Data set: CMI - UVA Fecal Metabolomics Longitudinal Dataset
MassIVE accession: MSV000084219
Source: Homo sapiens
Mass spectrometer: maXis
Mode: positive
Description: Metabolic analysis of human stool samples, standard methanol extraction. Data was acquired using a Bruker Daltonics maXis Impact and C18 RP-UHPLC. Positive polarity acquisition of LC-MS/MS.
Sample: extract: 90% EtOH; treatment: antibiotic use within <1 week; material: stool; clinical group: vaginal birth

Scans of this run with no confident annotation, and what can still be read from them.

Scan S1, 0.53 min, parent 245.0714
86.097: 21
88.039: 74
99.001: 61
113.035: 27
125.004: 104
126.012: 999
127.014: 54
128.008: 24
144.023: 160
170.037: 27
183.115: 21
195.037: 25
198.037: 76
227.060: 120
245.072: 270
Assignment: [M+H]+ of C8H12N4O3S; a weak lead is CON=C(C(=O)NCCO)c1csc(N)n1 or something close to it. Confidence 0.52.
Chance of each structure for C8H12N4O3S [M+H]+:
- CON=C(C(=O)NCCO)c1csc(N)n1 (38%)
- none of these (62%)
Fragment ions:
- 88.039 C3H6NO2+ loss of C5H7N3OS
- 99.001 C3H3N2S+ loss of C5H10N2O3
- 125.004 C4H3N3S+•
- 126.012 C4H4N3S+ loss of C4H9NO3
- 144.023 C4H6N3OS+ loss of C4H7NO2
- 227.060 C8H11N4O2S+ loss of H2O
- 245.072 C8H13N4O3S+ precursor

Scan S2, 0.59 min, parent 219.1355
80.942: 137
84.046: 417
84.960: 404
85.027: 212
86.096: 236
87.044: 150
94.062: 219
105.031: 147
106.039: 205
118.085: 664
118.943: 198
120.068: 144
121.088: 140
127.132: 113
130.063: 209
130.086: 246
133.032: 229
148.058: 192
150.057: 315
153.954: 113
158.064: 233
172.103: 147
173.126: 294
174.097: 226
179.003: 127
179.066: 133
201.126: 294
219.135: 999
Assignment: Neutral losses: H2O to 201.126. Small ions: 87.044 C4H7O2+, 86.096 C5H12N+, 84.046 C4H6NO+. Possible markers: 86.096 (leucine or isoleucine immonium), 84.046 (glutamate or glutamine fragment).

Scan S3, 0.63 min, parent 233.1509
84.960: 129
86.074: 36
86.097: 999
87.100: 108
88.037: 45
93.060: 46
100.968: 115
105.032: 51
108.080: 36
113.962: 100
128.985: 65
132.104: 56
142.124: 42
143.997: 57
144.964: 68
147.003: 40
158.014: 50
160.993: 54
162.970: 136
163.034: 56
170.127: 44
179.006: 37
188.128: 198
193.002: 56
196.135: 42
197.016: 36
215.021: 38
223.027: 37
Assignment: C10H21N2O4+; most likely C10H20N2O4 as [M+H]+. No structure assigned. Likely class: Carboxylic acids and derivatives. Confidence 0.80.
Fragment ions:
- 86.097 C5H12N+ loss of C5H9NO4
- 142.124 C8H16NO+ loss of C2H5NO3
- 188.128 C9H18NO3+ loss of CH3NO
